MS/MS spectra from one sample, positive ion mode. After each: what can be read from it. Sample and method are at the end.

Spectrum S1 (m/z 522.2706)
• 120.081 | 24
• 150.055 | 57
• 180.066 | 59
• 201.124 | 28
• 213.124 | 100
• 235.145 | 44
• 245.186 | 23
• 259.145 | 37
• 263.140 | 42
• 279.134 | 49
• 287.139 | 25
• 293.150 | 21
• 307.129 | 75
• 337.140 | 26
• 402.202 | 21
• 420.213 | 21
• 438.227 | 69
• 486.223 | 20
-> Best ion formula, uncertain: C27H40NO9+. This spectrum alone may not be enough to confirm it. Eluted at 2.8 min.

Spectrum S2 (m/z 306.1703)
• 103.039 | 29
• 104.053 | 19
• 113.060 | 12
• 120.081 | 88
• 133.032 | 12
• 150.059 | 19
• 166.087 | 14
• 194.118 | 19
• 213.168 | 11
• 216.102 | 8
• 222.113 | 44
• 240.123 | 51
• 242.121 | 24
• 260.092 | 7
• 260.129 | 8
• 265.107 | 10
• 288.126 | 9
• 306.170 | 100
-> Ion C17H24NO4+, likely [M+H]+ of C17H23NO4; structure open. Estimated probability 0.71. Eluted at 4.0 min.
Assigned peaks: 103.039 C4H7O3+ | 113.060 C6H9O2+ (C11H15NO2 lost) | 120.081 C8H10N+ (C9H14O4 lost) | 166.087 C9H12NO2+ (C8H12O2 lost) | 194.118 C11H16NO2+ (C6H8O2 lost) | 216.102 C13H14NO2+ (C4H10O2 lost) | 222.113 C12H16NO3+ (C5H8O lost) | 240.123 C12H18NO4+ (C5H6 lost) | 260.129 C15H18NO3+ (C2H6O lost) | 306.170 C17H24NO4+ precursor

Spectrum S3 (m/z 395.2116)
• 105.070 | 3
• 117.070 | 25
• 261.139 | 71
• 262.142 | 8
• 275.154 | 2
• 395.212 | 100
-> Low-mass fragments fit 117.070 C9H9+. Candidate ion formulas, none certain: C19H31N4O3S+, score 0.31. Eluted at 5.5 min.

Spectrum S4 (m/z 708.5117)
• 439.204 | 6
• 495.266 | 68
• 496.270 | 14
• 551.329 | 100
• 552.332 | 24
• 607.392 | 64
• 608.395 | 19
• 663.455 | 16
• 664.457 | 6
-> Neutral losses: C2H7N to 663.455. Candidate ion formulas, none certain: C44H71NO4P+, score 0.17. Eluted at 8.7 min.

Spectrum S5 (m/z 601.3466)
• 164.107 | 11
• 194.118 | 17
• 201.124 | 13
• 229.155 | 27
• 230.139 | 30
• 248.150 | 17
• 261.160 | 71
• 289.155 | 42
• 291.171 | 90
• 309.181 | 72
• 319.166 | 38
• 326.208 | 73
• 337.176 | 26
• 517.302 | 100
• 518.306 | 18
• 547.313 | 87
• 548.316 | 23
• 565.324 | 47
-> Ion C28H49N4O10+, likely [M+H]+ of C28H48N4O10; structure open. Estimated probability 0.72. Eluted at 2.8 min.
Assigned peaks: 164.107 C10H14NO+ | 194.118 C11H16NO2+ | 201.124 C9H17N2O3+ | 229.155 C11H21N2O3+ | 230.139 C11H20NO4+ | 248.150 C11H22NO5+ | 261.160 C15H21N2O2+ | 289.155 C16H21N2O3+ | 291.171 C16H23N2O3+ | 309.181 C16H25N2O4+ | 319.166 C17H23N2O4+ | 326.208 C16H28N3O4+ | 337.176 C17H25N2O5+ | 547.313 C28H43N4O7+ (3 H2O lost) | 565.324 C28H45N4O8+ (2 H2O lost)

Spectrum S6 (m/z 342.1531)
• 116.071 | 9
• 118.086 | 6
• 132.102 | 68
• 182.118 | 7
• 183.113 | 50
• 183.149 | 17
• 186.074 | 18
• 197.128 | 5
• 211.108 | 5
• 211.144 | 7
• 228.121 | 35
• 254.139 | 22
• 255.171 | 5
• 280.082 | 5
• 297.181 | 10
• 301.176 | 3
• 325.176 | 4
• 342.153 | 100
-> Ion C14H25NNaO7+, likely [M+Na]+ of C14H25NO7; structure open. Likely class: Carboxylic acids and derivatives. Another ion of the same compound would help confirm this. Estimated probability 0.90. Eluted at 2.9 min.
Assigned peaks: 116.071 C5H10NO2+ | 118.086 C5H12NO2+ | 132.102 C6H14NO2+ | 182.118 C10H16NO2+ (C4H9NaO5 lost) | 186.074 C6H13NNaO4+ (C8H12O3 lost) | 228.121 C9H19NNaO4+ (C5H6O3 lost) | 254.139 C13H20NO4+ (CH5NaO3 lost) | 342.153 C14H25NNaO7+ precursor

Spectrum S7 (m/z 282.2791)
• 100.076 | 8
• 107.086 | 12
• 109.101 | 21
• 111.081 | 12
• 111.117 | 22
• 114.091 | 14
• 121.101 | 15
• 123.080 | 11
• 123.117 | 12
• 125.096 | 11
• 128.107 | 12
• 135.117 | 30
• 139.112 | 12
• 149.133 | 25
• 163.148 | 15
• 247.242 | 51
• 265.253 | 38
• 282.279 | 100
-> A weak lead: FA 18:1 amide, C18H35NO, [M+H]+. Estimated probability 0.51. Eluted at 8.3 min.
Assigned peaks: 100.076 C5H10NO+ (C13H26 lost) | 107.086 C8H11+ (C10H25NO lost) | 109.101 C8H13+ (C10H23NO lost) | 111.081 C7H11O+ (C11H25N lost) | 111.117 C8H15+ (C10H21NO lost) | 114.091 C6H12NO+ (C12H24 lost) | 121.101 C9H13+ (C9H23NO lost) | 123.080 C8H11O+ (C10H25N lost) | 123.117 C9H15+ (C9H21NO lost) | 125.096 C8H13O+ (C10H23N lost) | 128.107 C7H14NO+ (C11H22 lost) | 135.117 C10H15+ (C8H21NO lost) | 139.112 C9H15O+ (C9H21N lost) | 149.133 C11H17+ (C7H19NO lost) | 247.242 C18H31+ (H2O + NH3 lost) | 265.253 C18H33O+ (NH3 lost) | 282.279 C18H36NO+ precursor

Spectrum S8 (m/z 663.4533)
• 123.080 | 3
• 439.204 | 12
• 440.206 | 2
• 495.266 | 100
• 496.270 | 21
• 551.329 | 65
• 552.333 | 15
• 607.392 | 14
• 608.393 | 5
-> Likely Tris(2,4-di-tert-butylphenyl)phosphate, CC(C)(C)c1ccc(OP(=O)(Oc2ccc(C(C)(C)C)cc2C(C)(C)C)Oc2ccc(C(C)(C)C)cc2C(C)(C)C)c(C(C)(C)C)c1 (C42H63O4P, [M+H]+). Likely class: Organic phosphoric acids and derivatives. Estimated probability 0.83. Eluted at 8.6 min.
Assigned peaks: 439.204 C26H32O4P+ | 495.266 C30H40O4P+ (C12H24 lost) | 551.329 C34H48O4P+ (C8H16 lost) | 607.392 C38H56O4P+ (C4H8 lost)
Chance of each structure for C42H63O4P [M+H]+: 0.83 Tris(2,4-di-tert-butylphenyl)phosphate, CC(C)(C)c1ccc(OP(=O)(Oc2ccc(C(C)(C)C)cc2C(C)(C)C)Oc2ccc(C(C)(C)C)cc2C(C)(C)C)c(C(C)(C)C)c1 | 0.17 none of these

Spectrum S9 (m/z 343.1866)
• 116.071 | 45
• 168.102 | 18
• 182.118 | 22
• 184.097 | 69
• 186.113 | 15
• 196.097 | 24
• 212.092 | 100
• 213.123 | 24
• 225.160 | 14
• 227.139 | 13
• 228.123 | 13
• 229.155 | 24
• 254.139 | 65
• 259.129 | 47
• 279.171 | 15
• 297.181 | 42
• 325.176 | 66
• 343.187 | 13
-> Ion C16H27N2O6+, likely [M+H]+ of C16H26N2O6; structure open. This scan alone may not settle the call. Estimated probability 0.87. Eluted at 3.2 min.
Assigned peaks: 116.071 C5H10NO2+ | 168.102 C9H14NO2+ (C7H13NO4 lost) | 182.118 C10H16NO2+ (C6H11NO4 lost) | 184.097 C9H14NO3+ (C7H13NO3 lost) | 186.113 C9H16NO3+ (C7H11NO3 lost) | 196.097 C10H14NO3+ (C6H13NO3 lost) | 212.092 C10H14NO4+ (C6H13NO2 lost) | 213.123 C10H17N2O3+ (C6H10O3 lost) | 225.160 C12H21N2O2+ (C4H6O4 lost) | 227.139 C11H19N2O3+ (C5H8O3 lost) | 228.123 C11H18NO4+ (C5H9NO2 lost) | 229.155 C11H21N2O3+ (C5H6O3 lost) | 254.139 C13H20NO4+ (C3H7NO2 lost) | 259.129 C11H19N2O5+ (C5H8O lost) | 279.171 C15H23N2O3+ (CH2O2 + H2O lost) | 297.181 C15H25N2O4+ (CH2O2 lost) | 325.176 C16H25N2O5+ (H2O lost) | 343.187 C16H27N2O6+ precursor

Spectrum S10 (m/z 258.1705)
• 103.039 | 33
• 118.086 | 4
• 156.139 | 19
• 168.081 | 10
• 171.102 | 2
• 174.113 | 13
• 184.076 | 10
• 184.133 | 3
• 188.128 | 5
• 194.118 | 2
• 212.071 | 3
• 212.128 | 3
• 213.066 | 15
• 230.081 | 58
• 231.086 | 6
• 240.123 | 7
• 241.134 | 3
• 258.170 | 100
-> Low-mass fragments fit 174.113 C8H16NO3+, 156.139 C9H18NO+, 118.086 C5H12NO2+, 103.039 C4H7O3+. Eluted at 3.1 min.

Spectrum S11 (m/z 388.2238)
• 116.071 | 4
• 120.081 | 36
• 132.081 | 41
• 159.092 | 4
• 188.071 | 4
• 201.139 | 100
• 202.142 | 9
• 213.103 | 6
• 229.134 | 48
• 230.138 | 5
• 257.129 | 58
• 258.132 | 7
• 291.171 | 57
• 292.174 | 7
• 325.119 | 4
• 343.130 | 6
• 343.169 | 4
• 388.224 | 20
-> Ion C21H30N3O4+, likely [M+H]+ of C21H29N3O4; structure open. Likely class: Carboxylic acids and derivatives. Estimated probability 0.86. Eluted at 3.4 min.
Assigned peaks: 116.071 C5H10NO2+ | 120.081 C8H10N+ | 132.081 C9H10N+ | 188.071 C11H10NO2+ | 201.139 C13H17N2+ (C8H13NO4 lost) | 213.103 C13H13N2O+ (C8H17NO3 lost) | 229.134 C14H17N2O+ (C7H13NO3 lost) | 257.129 C15H17N2O2+ (C6H13NO2 lost) | 291.171 C16H23N2O3+ (C5H7NO lost) | 388.224 C21H30N3O4+ precursor

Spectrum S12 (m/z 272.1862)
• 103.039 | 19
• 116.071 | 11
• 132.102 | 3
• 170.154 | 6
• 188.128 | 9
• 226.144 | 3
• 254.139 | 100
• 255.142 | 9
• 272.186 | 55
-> Best ion formula, uncertain: C14H26NO4+. This scan alone may not settle the call. Much of the strong signal is not assigned to this ion. Eluted at 3.7 min.

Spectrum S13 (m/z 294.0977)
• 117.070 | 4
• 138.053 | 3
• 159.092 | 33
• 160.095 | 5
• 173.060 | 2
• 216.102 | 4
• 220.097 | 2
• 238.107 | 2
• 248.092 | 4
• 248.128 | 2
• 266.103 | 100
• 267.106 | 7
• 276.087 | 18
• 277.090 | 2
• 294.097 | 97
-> Best ion formula, uncertain: C14H16NO6+. Estimated probability 0.56. Eluted at 3.8 min.
Assigned peaks: 216.102 C13H14NO2+ (CH2O4 lost) | 248.092 C13H14NO4+ (CH2O2 lost) | 266.103 C13H16NO5+ (CO lost) | 276.087 C14H14NO5+ (H2O lost) | 294.097 C14H16NO6+ precursor

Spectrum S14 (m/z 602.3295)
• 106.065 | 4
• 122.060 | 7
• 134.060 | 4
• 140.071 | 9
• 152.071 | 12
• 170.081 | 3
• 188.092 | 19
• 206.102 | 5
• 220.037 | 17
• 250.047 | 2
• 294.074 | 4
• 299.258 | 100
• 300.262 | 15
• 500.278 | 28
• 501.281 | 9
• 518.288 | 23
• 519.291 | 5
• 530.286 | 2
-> Low-mass fragments fit 152.071 C8H10NO2+, 140.071 C7H10NO2+, 122.060 C7H8NO+. Candidate ion formulas, none certain: C31H49NNaO9+, score 0.16. Eluted at 6.7 min.

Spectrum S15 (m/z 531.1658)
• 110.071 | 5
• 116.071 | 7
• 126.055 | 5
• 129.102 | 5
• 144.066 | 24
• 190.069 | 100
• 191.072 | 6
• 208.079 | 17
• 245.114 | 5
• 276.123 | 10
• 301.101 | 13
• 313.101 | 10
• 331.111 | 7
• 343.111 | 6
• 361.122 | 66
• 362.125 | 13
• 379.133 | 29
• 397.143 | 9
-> Low-mass fragments fit 144.066 C6H10NO3+, 129.102 C6H13N2O+, 116.071 C5H10NO2+, 110.071 C5H8N3+. Candidate ion formulas, none certain: C23H27N6O7S+, score 0.15. Eluted at 3.0 min.

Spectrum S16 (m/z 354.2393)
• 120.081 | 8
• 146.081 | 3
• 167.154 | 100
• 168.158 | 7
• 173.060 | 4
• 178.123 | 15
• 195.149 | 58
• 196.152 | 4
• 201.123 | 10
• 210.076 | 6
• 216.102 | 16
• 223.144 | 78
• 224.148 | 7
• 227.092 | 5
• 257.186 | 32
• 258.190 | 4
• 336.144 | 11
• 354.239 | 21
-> Ion C18H32N3O4+, likely [M+H]+ of C18H31N3O4; structure open. Estimated probability 0.84. Eluted at 3.0 min.
Assigned peaks: 120.081 C8H10N+ | 167.154 C10H19N2+ (C8H13NO4 lost) | 178.123 C11H16NO+ (C7H16N2O3 lost) | 195.149 C11H19N2O+ (C7H13NO3 lost) | 201.123 C9H17N2O3+ (C9H15NO lost) | 210.076 C10H12NO4+ (C8H20N2 lost) | 223.144 C12H19N2O2+ (C6H13NO2 lost) | 257.186 C13H25N2O3+ (C5H7NO lost) | 354.239 C18H32N3O4+ precursor

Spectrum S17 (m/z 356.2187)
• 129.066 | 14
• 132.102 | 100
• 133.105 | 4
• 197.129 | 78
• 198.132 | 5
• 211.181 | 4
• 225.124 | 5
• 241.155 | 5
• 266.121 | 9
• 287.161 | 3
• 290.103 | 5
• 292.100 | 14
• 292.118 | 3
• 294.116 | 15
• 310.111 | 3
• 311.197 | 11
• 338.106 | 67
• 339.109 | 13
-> Ion C17H30N3O5+, likely [M+H]+ of C17H29N3O5; structure open. Estimated probability 0.86. Eluted at 3.3 min.
Assigned peaks: 129.066 C5H9N2O2+ | 132.102 C6H14NO2+ | 197.129 C10H17N2O2+ (C7H13NO3 lost) | 225.124 C11H17N2O3+ (C6H13NO2 lost) | 241.155 C12H21N2O3+ (C5H9NO2 lost) | 311.197 C16H27N2O4+ (CH3NO lost)

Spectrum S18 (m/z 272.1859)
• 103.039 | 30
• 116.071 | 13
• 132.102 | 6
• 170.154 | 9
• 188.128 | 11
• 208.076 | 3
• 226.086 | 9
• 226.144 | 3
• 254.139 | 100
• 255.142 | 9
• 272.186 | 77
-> The ion is C14H26NO4+. This scan alone may not settle the call. Eluted at 3.6 min.

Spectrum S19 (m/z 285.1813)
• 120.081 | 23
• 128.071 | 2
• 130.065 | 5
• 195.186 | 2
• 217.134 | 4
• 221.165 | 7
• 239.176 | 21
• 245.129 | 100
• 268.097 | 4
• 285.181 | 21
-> Best ion formula, uncertain: C14H25N2O4+. This scan alone may not settle the call. Much of the strong signal is not assigned to this ion. Eluted at 2.8 min.

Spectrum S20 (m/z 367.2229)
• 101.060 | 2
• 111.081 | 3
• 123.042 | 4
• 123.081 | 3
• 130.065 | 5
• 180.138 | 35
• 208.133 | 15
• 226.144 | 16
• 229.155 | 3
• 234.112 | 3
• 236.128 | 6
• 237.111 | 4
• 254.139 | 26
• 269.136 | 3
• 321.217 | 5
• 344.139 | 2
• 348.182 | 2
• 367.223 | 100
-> Best ion formula, uncertain: C19H31N2O5+. Estimated probability 0.58. Eluted at 4.6 min.
Assigned peaks: 101.060 C5H9O2+ | 111.081 C7H11O+ | 123.081 C8H11O+ | 130.065 C9H8N+ | 180.138 C11H18NO+ (C8H13NO4 lost) | 208.133 C12H18NO2+ (C7H13NO3 lost) | 226.144 C12H20NO3+ (C7H11NO2 lost) | 229.155 C11H21N2O3+ (C8H10O2 lost) | 234.112 C13H16NO3+ (C6H15NO2 lost) | 236.128 C13H18NO3+ (C6H13NO2 lost) | 254.139 C13H20NO4+ (C6H11NO lost) | 321.217 C18H29N2O3+ (CH2O2 lost) | 367.223 C19H31N2O5+ precursor

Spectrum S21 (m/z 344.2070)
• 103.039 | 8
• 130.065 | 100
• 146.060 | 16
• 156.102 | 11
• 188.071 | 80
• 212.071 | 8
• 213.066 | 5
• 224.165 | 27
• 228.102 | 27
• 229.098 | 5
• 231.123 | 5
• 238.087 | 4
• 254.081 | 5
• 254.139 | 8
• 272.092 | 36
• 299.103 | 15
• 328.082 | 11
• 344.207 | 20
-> The ion is C17H30NO6+. This scan alone may not settle the call. Estimated probability 0.97. Eluted at 4.3 min.
Assigned peaks: 103.039 C4H7O3+ | 130.065 C9H8N+ | 146.060 C9H8NO+ (C8H22O5 lost) | 156.102 C8H14NO2+ (C9H16O4 lost) | 188.071 C11H10NO2+ (C6H20O4 lost) | 224.165 C13H22NO2+ (C4H8O4 lost) | 228.102 C14H14NO2+ (C3H16O4 lost) | 231.123 C11H19O5+ (C6H11NO lost) | 254.139 C13H20NO4+ (C4H10O2 lost) | 344.207 C17H30NO6+ precursor

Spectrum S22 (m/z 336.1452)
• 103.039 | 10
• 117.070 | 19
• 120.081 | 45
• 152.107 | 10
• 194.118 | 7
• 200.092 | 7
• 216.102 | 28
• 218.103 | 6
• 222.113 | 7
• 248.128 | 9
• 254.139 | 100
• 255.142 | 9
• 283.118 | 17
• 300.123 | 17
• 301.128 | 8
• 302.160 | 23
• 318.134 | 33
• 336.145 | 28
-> Best ion formula, uncertain: C17H22NO6+. This scan alone may not settle the call. Estimated probability 0.82. Eluted at 2.9 min.
Assigned peaks: 103.039 C4H7O3+ | 117.070 C9H9+ | 120.081 C8H10N+ | 152.107 C9H14NO+ (C8H8O5 lost) | 194.118 C11H16NO2+ (C6H6O4 lost) | 200.092 C9H14NO4+ (C8H8O2 lost) | 216.102 C13H14NO2+ (C4H8O4 lost) | 218.103 C9H16NO5+ (C8H6O lost) | 222.113 C12H16NO3+ (C5H6O3 lost) | 248.128 C14H18NO3+ (C3H4O3 lost) | 254.139 C13H20NO4+ (C4H2O2 lost) | 283.118 C14H19O6+ (C3H3N lost) | 300.123 C17H18NO4+ (2 H2O lost) | 318.134 C17H20NO5+ (H2O lost) | 336.145 C17H22NO6+ precursor

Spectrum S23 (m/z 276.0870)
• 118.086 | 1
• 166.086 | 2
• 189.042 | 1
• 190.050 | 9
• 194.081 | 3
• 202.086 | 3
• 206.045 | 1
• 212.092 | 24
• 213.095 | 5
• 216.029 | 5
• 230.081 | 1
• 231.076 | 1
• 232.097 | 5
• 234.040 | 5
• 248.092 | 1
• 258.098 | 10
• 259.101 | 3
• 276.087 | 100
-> The ion is C14H14NO5+. Possibly formed in the source. Eluted at 3.4 min.

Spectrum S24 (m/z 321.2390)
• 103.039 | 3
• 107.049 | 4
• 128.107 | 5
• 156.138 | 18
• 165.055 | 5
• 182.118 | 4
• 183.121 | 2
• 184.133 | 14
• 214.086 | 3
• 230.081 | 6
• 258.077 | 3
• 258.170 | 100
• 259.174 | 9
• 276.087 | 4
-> Low-mass fragments fit 156.138 C9H18NO+. Candidate ion formulas, none certain: C15H33N2O5+, score 0.15. Eluted at 3.1 min.

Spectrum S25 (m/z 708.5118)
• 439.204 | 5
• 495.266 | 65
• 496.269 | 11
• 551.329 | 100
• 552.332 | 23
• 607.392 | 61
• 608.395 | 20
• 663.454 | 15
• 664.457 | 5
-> Neutral losses: C2H7N to 663.454. Candidate ion formulas, none certain: C44H71NO4P+, score 0.13. Eluted at 10.4 min.

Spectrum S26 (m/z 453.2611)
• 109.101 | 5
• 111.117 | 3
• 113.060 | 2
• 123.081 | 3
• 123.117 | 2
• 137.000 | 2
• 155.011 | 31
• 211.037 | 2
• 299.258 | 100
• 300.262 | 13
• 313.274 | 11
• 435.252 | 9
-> Probably LPG 15:0, C21H43O9P, as [M+H-H2O]+. Estimated probability 0.71. Eluted at 7.2 min.
Assigned peaks: 109.101 C8H13+ | 155.011 C3H8O5P+ | 299.258 C18H35O3+ (C3H7O5P lost) | 313.274 C19H37O3+ (C2H5O5P lost) | 435.252 C21H40O7P+ (H2O lost)

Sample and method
Organism or sample type: Actinobacteria bacterium OK006
MS platform: Q Exactive
Strain: Actinobacteria bacterium OK006
Method: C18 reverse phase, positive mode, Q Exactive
Medium: R2A
Material: culture supernatant
Extract: methanol-water (1:1)
Title: Populus trees 153 microbial isolates
